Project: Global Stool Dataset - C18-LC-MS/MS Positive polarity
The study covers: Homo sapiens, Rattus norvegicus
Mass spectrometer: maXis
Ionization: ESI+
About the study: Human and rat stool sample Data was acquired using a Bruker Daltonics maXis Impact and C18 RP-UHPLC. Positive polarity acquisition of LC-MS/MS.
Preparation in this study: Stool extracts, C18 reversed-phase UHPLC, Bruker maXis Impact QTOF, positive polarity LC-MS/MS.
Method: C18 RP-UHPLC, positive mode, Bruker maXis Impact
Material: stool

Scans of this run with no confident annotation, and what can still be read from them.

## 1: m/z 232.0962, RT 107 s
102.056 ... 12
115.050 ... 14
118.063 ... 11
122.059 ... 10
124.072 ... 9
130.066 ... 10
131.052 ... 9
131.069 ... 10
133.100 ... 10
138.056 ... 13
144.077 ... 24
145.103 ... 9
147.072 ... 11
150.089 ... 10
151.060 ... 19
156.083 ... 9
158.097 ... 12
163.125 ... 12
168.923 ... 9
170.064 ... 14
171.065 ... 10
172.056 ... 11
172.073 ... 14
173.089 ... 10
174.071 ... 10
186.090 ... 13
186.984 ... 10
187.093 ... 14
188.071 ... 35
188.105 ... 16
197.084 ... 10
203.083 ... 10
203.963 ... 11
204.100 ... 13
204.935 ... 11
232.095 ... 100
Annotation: Neutral losses: CO to 204.100, CO2 to 188.105, CH2O2 to 186.090. Low-mass fragments fit 158.097 C11H12N+, 138.056 C7H8NO2+, 130.066 C9H8N+.

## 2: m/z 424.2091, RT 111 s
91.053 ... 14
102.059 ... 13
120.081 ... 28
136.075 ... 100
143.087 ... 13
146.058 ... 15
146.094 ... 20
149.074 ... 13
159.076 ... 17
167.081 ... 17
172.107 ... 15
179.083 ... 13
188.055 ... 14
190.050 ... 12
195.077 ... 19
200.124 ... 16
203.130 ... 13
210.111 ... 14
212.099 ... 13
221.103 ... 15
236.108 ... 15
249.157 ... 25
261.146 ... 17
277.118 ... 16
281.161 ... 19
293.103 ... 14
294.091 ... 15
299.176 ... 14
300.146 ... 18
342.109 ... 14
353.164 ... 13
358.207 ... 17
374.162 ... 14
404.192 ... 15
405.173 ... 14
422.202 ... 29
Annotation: Low-mass fragments fit 159.076 C6H11N2O3+, 143.087 C11H11+, 120.081 C8H10N+.

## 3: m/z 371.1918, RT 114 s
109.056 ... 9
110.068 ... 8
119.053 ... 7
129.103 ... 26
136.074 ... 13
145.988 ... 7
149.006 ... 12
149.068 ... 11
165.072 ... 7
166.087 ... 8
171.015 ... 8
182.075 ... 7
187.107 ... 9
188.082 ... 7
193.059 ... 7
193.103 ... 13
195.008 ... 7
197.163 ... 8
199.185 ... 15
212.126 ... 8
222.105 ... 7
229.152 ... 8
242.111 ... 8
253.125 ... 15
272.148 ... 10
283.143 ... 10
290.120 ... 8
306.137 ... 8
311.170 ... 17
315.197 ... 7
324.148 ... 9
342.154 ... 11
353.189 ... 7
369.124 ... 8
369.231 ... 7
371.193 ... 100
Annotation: Neutral losses: C2H4O2 to 311.170.
